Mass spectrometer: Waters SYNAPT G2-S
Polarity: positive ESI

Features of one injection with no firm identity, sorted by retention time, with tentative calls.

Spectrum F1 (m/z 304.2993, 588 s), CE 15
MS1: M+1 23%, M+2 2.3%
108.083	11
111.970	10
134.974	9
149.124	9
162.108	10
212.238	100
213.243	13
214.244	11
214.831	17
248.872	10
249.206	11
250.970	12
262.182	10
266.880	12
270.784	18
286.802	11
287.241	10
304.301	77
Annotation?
[M]+ of C21H38N; a weak lead is Benzododecinium, CCCCCCCCCCCC[N+](C)(C)Cc1ccccc1 or something close to it.

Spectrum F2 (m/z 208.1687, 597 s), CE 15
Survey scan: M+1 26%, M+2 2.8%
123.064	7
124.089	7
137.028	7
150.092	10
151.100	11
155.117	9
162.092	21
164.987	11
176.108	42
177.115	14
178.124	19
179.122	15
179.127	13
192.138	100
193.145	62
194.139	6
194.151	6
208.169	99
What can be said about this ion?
Tentative composition C13H22NO+. A better scan would help confirm this.

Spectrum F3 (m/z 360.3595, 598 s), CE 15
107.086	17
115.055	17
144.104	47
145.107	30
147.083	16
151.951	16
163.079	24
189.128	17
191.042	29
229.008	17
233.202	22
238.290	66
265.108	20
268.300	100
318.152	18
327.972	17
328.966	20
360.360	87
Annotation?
Tentative composition C25H46N+. A better scan would help confirm this. Much of the strong signal is not assigned to this ion. The spectrum may be mixed.

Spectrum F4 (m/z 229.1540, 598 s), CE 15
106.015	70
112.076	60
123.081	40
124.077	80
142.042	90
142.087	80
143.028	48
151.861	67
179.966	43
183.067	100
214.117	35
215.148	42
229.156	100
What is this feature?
Composition C11H21N2O3+; not identified further. A better scan would help confirm this.

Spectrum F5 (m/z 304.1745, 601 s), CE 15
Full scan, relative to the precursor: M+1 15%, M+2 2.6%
103.041	5
115.074	5
125.060	100	C7H9O2+
126.027	3
126.063	8
128.001	3
143.073	5
144.102	16	C7H14NO2+
146.111	4
180.140	4
199.099	4
212.236	13
227.085	3
227.092	7	C11H15O5+
262.176	5
262.184	3
266.995	3
304.175	15	precursor
Identity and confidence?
Likely the lipid CAR 7:1;O2 (C14H25NO6, [M+H]+).

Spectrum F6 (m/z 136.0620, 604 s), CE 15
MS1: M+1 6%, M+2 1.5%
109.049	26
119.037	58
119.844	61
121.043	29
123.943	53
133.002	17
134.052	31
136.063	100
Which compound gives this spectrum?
Composition C5H6N5+; not identified further. A better scan would help confirm this. Much of the strong signal is not assigned to this ion.

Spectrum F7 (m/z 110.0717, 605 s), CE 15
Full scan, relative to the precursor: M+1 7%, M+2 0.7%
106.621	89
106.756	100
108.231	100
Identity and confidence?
Tentative composition C5H8N3+. May be an in-source fragment. Much of the strong signal is not assigned to this ion.

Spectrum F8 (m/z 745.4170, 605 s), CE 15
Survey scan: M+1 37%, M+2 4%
113.072	2	C5H9N2O+
115.087	2	C5H11N2O+
173.131	2
211.155	3	C10H19N4O+
225.124	2	C11H17N2O3+
231.099	2
248.126	2
253.166	12
254.170	2
399.232	5
453.278	1
470.307	3
526.312	1
599.347	2	C21H47N10O10+
617.361	4
618.359	1
728.388	6
745.416	100	precursor
What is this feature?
C31H57N10O11+; most likely C31H56N10O11 as [M+H]+. No structure assigned. A better scan would help confirm this.

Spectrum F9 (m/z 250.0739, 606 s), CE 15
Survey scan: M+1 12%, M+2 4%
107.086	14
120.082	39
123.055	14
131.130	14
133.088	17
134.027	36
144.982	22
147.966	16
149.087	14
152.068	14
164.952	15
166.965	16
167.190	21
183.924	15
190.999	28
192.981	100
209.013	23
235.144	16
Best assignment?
Fragments with one fitting formula: 107.086 C8H11+. No formula scored well. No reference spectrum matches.

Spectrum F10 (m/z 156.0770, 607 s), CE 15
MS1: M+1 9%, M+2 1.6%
110.072	100	C5H8N3+
111.073	9
138.069	4
What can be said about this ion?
Tentative composition C6H10N3O2+.
Possible structures for C6H9N3O2 [M+H]+ (probability): Cc1ncc(N)n1CC(=O)O (in silico): 0.10; something else: 0.90

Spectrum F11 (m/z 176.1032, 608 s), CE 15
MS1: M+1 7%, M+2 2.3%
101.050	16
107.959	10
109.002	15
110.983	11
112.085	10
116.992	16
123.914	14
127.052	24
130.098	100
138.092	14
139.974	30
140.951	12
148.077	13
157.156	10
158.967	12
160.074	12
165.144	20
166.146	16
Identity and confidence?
Composition C6H14N3O3+; not identified further. A better scan would help confirm this. Much of the strong signal is not assigned to this ion.

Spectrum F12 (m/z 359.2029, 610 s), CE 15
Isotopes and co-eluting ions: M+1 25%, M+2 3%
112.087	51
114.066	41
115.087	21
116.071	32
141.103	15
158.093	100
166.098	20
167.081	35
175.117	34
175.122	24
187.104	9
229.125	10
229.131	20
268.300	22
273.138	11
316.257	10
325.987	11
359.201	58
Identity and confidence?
Fragments with one fitting formula: 116.071 C5H10NO2+, 115.087 C5H11N2O+. Ranked ion formulas (unconfirmed): C14H27N6O5+ 0.09. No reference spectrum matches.

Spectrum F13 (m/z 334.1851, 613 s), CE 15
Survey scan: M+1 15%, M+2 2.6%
109.065	100	C7H9O+
110.068	5
111.045	4
113.061	7	C6H9O2+
126.090	5
127.075	8	C7H11O2+
137.060	53	C8H9O2+
138.060	8
144.103	28	C7H14NO2+
154.086	4
155.070	13	C8H11O3+
177.044	4
178.146	4
211.097	6
240.265	5
241.270	5
279.712	5
334.184	41	precursor
Best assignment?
Tentatively the lipid CAR 8:1;O3 (C15H27NO7, [M+H]+).

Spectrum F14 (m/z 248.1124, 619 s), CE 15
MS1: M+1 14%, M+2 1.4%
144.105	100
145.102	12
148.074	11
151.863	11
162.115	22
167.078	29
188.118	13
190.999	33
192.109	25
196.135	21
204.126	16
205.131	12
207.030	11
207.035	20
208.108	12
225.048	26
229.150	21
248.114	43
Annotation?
Tentative composition C10H18NO6+. A better scan would help confirm this. Much of the strong signal is not assigned to this ion.

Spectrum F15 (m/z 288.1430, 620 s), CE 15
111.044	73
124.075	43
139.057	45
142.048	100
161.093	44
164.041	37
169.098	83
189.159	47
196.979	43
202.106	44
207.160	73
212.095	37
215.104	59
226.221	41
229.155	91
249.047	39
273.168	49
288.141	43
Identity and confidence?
No formula scored well. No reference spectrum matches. The spectrum may be mixed.

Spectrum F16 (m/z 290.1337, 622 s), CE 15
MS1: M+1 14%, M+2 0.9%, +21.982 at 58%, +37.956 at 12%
101.060	35	C5H9O2+
101.065	6
111.044	100	C6H7O2+
124.076	15	C7H10NO+
127.020	7
129.054	10	C6H9O3+
137.059	9	C8H9O2+
144.103	21	C7H14NO2+
145.062	6	C5H9N2O3+
155.109	8
170.079	18
188.091	9	C8H14NO4+
197.093	25	C9H13N2O3+
203.005	6
214.080	6
248.987	9
250.966	8
251.049	7
What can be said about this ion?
Tentative composition C11H20N3O6+.

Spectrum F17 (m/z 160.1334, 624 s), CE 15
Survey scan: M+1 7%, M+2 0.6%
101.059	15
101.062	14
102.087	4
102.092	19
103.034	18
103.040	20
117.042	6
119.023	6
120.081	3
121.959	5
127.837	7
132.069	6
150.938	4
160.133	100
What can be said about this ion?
Composition C8H18NO2+; not identified further. A better scan would help confirm this.

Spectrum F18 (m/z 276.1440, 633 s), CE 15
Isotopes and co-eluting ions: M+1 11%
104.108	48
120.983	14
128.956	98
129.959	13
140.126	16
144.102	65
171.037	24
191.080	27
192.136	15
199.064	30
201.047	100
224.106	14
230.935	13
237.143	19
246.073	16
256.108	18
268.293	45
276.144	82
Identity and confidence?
Precursor loses C5H8O4 to 144.102. Fragments with one fitting formula: 104.108 C5H14NO+. Often a marker: 104.108 (choline); isomers are possible. No formula scored well. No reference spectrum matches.

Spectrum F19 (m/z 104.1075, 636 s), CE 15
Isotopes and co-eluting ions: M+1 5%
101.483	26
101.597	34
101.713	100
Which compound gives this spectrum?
Composition C5H14NO+; not identified further. May be an in-source fragment. Much of the strong signal is not assigned to this ion.

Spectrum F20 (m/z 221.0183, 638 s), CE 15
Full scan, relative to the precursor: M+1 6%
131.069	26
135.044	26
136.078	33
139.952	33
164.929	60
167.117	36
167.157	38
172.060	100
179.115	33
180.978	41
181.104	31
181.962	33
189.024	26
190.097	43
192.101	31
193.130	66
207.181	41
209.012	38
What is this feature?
Composition C5H11NaO6P+; not identified further. May be an in-source fragment. Much of the strong signal is not assigned to this ion.

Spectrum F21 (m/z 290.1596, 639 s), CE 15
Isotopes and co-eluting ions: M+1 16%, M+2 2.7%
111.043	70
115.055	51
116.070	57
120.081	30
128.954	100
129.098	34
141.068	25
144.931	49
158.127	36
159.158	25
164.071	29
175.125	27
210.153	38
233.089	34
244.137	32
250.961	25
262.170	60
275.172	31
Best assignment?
Composition C13H24NO6+; not identified further. A better scan would help confirm this. Much of the strong signal is not assigned to this ion.

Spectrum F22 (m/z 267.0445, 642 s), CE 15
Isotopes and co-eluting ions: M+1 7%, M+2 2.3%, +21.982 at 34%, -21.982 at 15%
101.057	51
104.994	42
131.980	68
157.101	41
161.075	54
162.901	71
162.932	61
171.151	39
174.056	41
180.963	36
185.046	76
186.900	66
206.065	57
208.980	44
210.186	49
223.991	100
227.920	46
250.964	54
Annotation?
No formula scored well. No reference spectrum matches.

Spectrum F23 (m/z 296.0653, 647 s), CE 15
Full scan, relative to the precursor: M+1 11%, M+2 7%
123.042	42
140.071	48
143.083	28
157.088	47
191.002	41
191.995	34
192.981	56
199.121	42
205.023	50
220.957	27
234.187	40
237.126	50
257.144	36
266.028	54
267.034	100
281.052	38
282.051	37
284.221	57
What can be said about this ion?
Tentative composition C8H20KNO6P+. A better scan would help confirm this. Much of the strong signal is not assigned to this ion.

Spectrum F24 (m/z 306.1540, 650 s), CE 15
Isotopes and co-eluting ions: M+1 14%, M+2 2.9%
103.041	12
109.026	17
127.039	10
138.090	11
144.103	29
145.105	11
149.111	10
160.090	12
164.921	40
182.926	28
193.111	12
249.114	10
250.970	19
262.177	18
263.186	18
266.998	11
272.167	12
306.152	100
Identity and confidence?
Precursor loses H2S to 272.167, C6H10O5 to 144.103. No formula scored well. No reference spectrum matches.

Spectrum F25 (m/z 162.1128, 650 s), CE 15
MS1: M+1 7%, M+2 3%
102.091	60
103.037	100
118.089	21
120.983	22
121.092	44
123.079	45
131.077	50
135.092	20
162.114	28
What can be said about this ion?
Composition C7H16NO3+; not identified further. A better scan would help confirm this. Much of the strong signal is not assigned to this ion.
